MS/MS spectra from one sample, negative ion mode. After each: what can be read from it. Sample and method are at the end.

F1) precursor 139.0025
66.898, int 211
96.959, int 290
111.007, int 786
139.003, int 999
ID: Reads as inorganic or metal-containing ion. A better scan would help confirm this. RT = 21.0 min Collision energy 21.5.

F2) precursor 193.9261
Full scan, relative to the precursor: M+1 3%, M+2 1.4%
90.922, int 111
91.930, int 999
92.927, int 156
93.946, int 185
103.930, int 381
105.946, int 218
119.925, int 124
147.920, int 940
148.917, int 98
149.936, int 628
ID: Reads as inorganic or metal-containing ion. RT = 21.0 min Collision energy 21.5.

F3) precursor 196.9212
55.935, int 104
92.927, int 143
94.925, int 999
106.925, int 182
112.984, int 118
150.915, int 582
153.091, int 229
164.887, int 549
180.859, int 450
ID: Reads as inorganic or metal-containing ion. RT = 21.0 min Collision energy 21.5.

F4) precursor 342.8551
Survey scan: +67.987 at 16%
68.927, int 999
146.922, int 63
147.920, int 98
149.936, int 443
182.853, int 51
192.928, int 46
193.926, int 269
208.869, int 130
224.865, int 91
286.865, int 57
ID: Reads as inorganic or metal-containing ion. RT = 21.0 min Collision energy 21.5.

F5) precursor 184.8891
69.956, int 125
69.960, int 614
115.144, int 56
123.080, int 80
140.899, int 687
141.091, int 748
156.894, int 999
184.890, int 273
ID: Precursor loses CO to 156.894, CO2 to 140.899. The spectrum may be mixed. RT = 21.0 min Collision energy 21.5.

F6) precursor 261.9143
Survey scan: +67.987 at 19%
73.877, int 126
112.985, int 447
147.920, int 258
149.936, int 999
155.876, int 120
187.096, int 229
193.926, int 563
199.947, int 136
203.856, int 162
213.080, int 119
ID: Reads as inorganic or metal-containing ion. RT = 21.0 min Collision energy 21.5.

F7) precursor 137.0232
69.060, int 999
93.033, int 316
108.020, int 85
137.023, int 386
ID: Reads as inorganic or metal-containing ion. A better scan would help confirm this. RT = 21.1 min Collision energy 21.5.

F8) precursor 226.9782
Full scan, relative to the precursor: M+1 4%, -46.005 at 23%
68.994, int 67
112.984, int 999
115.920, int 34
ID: Reads as inorganic or metal-containing ion. A better scan would help confirm this. RT = 21.1 min Collision energy 21.5.

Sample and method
Sample origin: Solanum lycopersicum
Mass spectrometer: Thermo Q Exactive Plus Orbitrap
Study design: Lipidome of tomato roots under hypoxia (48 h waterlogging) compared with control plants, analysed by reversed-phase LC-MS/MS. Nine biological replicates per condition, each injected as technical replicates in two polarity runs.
Strain: Moneymaker
Extract: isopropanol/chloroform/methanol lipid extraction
Treatment: hypoxia (48 h waterlogging)
Material: roots
Method: C30 reversed phase, negative mode
Title: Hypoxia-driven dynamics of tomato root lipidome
